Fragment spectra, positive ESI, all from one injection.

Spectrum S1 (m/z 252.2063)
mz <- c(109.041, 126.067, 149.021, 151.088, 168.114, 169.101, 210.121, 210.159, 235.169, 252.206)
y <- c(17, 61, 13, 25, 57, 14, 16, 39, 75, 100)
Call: Precursor loses C3H6 to 210.159. Tentative formulas, best first: C14H26N3O+, score 0.15. RT = 1080 s

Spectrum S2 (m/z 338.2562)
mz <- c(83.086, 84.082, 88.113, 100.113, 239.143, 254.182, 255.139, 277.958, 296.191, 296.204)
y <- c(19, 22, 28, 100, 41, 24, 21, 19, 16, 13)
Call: Small ions: 100.113 C6H14N+, 88.113 C5H14N+, 84.082 C5H10N+, 83.086 C6H11+. RT = 857 s

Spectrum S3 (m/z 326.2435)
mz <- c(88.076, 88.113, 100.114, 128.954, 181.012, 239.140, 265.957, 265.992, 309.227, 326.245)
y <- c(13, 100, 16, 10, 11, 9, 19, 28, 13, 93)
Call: Small ions: 88.113 C5H14N+, 88.076 C4H10NO+. Tentative formulas, best first: C17H32N3O3+, score 0.26. RT = 777 s

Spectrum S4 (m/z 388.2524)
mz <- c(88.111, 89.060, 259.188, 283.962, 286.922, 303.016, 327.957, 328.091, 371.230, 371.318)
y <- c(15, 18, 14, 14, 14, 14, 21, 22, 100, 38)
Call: Small ions: 89.060 C4H9O2+. RT = 970 s

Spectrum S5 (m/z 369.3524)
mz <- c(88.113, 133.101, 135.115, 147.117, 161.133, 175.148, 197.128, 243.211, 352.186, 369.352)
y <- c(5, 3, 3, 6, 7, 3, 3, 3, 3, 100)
ion <- c(NA, "C10H13+", NA, "C11H15+", "C12H17+", "C13H19+", NA, "C18H27+", NA, "C27H45+ (precursor)")
Call: Tentative composition C27H45+. (p = 0.80). RT = 819 s

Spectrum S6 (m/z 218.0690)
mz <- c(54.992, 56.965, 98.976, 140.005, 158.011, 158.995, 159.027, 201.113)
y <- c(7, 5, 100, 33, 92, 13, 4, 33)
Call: Likely calcium adduct ion: CaC5H17NO4Na+. (p = 0.55). RT = 1082 s

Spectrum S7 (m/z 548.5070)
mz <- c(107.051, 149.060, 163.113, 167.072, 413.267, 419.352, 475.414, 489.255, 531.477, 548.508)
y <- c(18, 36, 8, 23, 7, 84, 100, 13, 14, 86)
ion <- c(NA, "C9H9O2+", "C11H15O+", "C9H11O3+", NA, "C27H47O3+", "C31H55O3+ (C4H11N lost)", NA, "C35H63O3+ (NH3 lost)", "C35H66NO3+ (precursor)")
Call: Likely Irganox 1076, CCCCCCCCCCCCCCCCCCOC(=O)CCc1cc(C(C)(C)C)c(O)c(C(C)(C)C)c1 or a close isomer (C35H62O3, [M+NH4]+). Class: Fatty Acyls. (p = 0.88). RT = 944 s.
Structure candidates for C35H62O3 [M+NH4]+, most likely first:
  0.45 Irganox 1076, CCCCCCCCCCCCCCCCCCOC(=O)CCc1cc(C(C)(C)C)c(O)c(C(C)(C)C)c1
  0.55 none of these

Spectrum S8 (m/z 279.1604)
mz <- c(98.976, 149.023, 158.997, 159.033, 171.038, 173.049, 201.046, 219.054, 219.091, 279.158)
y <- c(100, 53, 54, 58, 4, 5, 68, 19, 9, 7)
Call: Likely calcium adduct ion: CaC10H27N2O4+. (p = 0.73). RT = 672 s

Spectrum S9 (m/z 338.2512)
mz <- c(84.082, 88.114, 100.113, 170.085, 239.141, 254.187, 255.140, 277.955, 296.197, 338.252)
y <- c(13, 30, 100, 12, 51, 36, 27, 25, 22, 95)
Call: Small ions: 100.113 C6H14N+, 84.082 C5H10N+. RT = 1008 s

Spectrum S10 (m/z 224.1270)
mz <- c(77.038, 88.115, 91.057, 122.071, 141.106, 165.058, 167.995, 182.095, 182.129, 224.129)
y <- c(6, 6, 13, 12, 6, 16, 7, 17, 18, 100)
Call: Tentative composition C12H18NO3+. This scan alone may not settle the call. RT = 1071 s

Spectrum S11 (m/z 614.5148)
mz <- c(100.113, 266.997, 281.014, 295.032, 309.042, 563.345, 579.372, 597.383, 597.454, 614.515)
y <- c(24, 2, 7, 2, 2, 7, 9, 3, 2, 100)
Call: Small ions: 100.113 C6H14N+. RT = 1002 s

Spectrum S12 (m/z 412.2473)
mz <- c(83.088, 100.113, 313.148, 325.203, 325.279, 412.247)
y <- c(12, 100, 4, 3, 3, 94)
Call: Small ions: 100.113 C6H14N+. Tentative formulas, best first: C25H34NO4+, score 0.53. Top candidate: [M+H]+ of C25H33NO4. RT = 1073 s

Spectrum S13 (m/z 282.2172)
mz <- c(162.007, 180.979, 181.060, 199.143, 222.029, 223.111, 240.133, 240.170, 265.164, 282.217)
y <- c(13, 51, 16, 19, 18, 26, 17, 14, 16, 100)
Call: Precursor loses C3H6 to 240.170. RT = 1078 s

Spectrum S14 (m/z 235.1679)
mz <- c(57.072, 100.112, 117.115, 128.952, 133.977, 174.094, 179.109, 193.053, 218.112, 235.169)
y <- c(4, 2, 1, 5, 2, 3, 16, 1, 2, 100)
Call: Composition C15H23O2+; not identified further. This scan alone may not settle the call. RT = 1071 s

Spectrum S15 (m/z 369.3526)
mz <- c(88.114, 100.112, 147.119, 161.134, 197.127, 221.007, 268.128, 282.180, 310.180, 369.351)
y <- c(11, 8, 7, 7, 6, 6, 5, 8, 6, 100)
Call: Tentative composition C27H45+. This scan alone may not settle the call. RT = 1005 s

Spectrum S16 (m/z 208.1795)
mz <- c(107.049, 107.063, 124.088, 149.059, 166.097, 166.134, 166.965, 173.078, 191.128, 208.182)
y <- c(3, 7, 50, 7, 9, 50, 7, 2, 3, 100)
ion <- c(NA, NA, "C6H10N3+ (C6H12 lost)", NA, NA, "C9H16N3+ (C3H6 lost)", NA, NA, NA, "C12H22N3+ (precursor)")
Call: Likely formula C12H21N3 ([M+H]+, ion C12H22N3+). (p = 0.89). RT = 955 s

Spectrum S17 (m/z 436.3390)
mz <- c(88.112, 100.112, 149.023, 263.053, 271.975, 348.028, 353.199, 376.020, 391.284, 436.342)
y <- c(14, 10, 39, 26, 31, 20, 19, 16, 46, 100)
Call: Composition C26H46NO4+; not identified further. This scan alone may not settle the call. RT = 894 s

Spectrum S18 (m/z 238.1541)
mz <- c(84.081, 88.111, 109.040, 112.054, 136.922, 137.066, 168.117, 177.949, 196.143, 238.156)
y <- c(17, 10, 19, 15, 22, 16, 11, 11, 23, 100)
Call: Precursor loses C2H2O to 196.143. Small ions: 84.081 C5H10N+. RT = 1074 s

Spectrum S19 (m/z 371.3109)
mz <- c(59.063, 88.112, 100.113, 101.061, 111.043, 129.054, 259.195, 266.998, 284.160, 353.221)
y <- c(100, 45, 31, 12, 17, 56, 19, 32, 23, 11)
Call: Small ions: 100.113 C6H14N+, 88.112 C5H14N+. RT = 808 s

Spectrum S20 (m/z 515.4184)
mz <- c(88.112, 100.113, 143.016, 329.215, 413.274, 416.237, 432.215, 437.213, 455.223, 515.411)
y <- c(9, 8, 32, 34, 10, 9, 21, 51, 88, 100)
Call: Small ions: 100.113 C6H14N+, 88.112 C5H14N+. RT = 821 s

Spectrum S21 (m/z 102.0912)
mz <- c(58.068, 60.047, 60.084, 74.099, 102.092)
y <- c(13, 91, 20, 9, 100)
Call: Tentative composition C5H12NO+. RT = 1079 s

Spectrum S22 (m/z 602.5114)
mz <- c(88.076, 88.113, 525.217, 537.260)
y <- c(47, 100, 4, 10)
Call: Small ions: 88.113 C5H14N+, 88.076 C4H10NO+. Tentative formulas, best first: C38H68NO4+, score 0.32. RT = 830 s

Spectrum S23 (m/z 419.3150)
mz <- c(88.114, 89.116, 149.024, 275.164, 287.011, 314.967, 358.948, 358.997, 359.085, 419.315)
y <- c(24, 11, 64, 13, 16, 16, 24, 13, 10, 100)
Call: Composition C26H43O4+; not identified further. This scan alone may not settle the call. RT = 915 s

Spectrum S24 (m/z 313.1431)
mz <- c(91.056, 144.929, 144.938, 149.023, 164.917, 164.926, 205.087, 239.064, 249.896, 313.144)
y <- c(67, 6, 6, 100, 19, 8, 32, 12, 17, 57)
ion <- c("C7H7+", NA, NA, "C8H5O3+", NA, NA, "C12H13O3+", NA, NA, "C19H21O4+ (precursor)")
Call: Likely Benzyl butyl phthalate, CCCCOC(=O)c1ccccc1C(=O)OCc1ccccc1 or a close isomer (C19H20O4, [M+H]+). This scan alone may not settle the call. (p = 0.80). RT = 1072 s.
Structure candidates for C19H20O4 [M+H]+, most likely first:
  0.80 Benzyl butyl phthalate, CCCCOC(=O)c1ccccc1C(=O)OCc1ccccc1
  0.20 none of these

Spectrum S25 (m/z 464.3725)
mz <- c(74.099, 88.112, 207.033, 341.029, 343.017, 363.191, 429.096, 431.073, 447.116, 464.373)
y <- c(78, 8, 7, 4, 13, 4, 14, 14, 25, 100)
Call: Tentative composition C28H50NO4+. This scan alone may not settle the call. RT = 682 s

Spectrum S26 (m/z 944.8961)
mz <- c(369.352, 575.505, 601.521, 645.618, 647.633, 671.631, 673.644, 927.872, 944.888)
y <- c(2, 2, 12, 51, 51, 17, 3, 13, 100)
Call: Precursor loses NH3 to 927.872. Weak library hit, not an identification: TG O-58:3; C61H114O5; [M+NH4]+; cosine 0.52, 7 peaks. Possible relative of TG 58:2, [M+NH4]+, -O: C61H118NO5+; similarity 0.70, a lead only. RT = 687 s

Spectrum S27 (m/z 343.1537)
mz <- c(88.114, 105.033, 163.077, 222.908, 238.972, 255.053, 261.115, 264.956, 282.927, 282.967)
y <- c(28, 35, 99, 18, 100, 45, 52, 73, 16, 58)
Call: Tentative composition C20H23O5+. RT = 720 s

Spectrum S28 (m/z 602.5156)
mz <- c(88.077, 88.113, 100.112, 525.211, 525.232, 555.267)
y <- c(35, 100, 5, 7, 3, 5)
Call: Small ions: 100.112 C6H14N+, 88.113 C5H14N+, 88.077 C4H10NO+. Tentative formulas, best first: C38H68NO4+, score 0.65. RT = 1055 s

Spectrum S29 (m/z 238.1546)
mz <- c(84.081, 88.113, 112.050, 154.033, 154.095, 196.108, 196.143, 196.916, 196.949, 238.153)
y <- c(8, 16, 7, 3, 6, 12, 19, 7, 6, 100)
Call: Precursor loses C3H6 to 196.108. Small ions: 112.050 C4H6N3O+, 88.113 C5H14N+, 84.081 C5H10N+. RT = 697 s

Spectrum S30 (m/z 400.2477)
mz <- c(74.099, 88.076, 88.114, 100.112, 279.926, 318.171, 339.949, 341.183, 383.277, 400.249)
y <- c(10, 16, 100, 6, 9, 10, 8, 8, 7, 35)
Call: Small ions: 100.112 C6H14N+, 88.076 C4H10NO+. RT = 683 s

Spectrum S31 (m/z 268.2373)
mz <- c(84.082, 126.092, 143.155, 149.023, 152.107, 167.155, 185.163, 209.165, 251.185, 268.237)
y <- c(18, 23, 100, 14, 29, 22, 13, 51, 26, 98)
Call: Precursor loses C3H9N to 209.165. Small ions: 167.155 C10H19N2+, 143.155 C8H19N2+. Tentative formulas, best first: C15H30N3O+, score 0.37. RT = 1032 s

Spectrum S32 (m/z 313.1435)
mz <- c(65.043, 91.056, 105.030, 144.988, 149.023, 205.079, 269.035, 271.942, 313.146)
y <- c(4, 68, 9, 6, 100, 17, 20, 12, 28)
ion <- c(NA, "C7H7+", NA, NA, "C8H5O3+", NA, NA, NA, "C19H21O4+ (precursor)")
Call: [M+H]+ of C19H20O4; a weak lead is Benzyl butyl phthalate, CCCCOC(=O)c1ccccc1C(=O)OCc1ccccc1 or something close to it. The call may need more than this one scan. (p = 0.56). RT = 670 s.
Structure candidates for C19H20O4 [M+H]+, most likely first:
  0.56 Benzyl butyl phthalate, CCCCOC(=O)c1ccccc1C(=O)OCc1ccccc1
  0.44 none of these

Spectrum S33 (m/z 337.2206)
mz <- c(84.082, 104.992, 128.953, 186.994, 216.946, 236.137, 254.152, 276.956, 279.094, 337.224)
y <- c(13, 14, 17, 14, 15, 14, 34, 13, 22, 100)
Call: Not annotated. RT = 727 s

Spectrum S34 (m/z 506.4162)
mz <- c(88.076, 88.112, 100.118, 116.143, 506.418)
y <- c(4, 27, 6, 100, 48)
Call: Small ions: 116.143 C7H18N+, 88.112 C5H14N+. Tentative formulas, best first: C31H56NO4+, score 0.32. RT = 761 s

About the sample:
Source: Homo sapiens
Method: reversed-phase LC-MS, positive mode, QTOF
Material: plasma
Treatment: rest
Clinical group: scleroderma with PAH
Data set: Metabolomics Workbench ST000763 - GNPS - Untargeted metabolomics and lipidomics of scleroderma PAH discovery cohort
